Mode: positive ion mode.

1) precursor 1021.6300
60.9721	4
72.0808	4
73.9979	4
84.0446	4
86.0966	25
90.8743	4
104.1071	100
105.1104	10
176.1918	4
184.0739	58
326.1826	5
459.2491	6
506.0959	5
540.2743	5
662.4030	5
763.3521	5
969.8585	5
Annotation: Fragments with one fitting formula: 104.1071 C5H14NO+, 86.0966 C5H12N+. Elutes at 6.8 min.

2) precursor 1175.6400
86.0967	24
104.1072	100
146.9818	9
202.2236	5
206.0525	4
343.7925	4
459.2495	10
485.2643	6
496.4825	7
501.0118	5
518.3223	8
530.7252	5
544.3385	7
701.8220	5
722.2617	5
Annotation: Fragments with one fitting formula: 104.1072 C5H14NO+, 86.0967 C5H12N+. Elutes at 6.4 min.

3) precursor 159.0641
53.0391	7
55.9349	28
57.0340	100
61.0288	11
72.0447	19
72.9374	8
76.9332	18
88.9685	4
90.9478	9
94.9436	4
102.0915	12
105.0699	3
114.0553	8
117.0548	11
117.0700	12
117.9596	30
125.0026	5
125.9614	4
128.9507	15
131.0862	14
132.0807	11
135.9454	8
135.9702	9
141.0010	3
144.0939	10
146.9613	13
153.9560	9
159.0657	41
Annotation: Mass differences fit C2H2O to 117.0548. Fragments with one fitting formula: 117.0548 C5H9O3+, 114.0553 C5H8NO2+, 61.0288 C2H5O2+, 57.0340 C3H5O+, 53.0391 C4H5+. Elutes at 4.8 min.

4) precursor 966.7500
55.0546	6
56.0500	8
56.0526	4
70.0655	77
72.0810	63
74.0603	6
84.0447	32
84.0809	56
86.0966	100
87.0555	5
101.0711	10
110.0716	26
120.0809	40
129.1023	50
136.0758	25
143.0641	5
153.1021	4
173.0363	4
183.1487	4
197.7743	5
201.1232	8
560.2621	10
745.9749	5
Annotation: Fragments with one fitting formula: 136.0758 C8H10NO+, 120.0809 C8H10N+, 110.0716 C5H8N3+, 101.0711 C4H9N2O+, 86.0966 C5H12N+, 84.0809 C5H10N+, 84.0447 C4H6NO+, 74.0603 C3H8NO+, 72.0810 C4H10N+, 70.0655 C4H8N+, 56.0500 C3H6N+, 55.0546 C4H7+. Elutes at 4.6 min.

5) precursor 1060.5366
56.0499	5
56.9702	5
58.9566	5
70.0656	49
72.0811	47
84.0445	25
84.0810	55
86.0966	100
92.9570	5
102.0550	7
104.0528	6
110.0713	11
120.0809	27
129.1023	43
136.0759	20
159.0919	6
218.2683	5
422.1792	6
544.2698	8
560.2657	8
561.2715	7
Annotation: Fragments with one fitting formula: 159.0919 C10H11N2+, 136.0759 C8H10NO+, 120.0809 C8H10N+, 110.0713 C5H8N3+, 102.0550 C4H8NO2+, 86.0966 C5H12N+, 84.0810 C5H10N+, 84.0445 C4H6NO+, 72.0811 C4H10N+, 70.0656 C4H8N+, 56.0499 C3H6N+. Elutes at 4.7 min.

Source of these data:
Species: Mus musculus
MS platform: Q Exactive
Extract: methanol-water (1:1)
Method: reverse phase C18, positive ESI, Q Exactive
Material: duodenum
Project: ABX 3D Mouse Plates 1-16
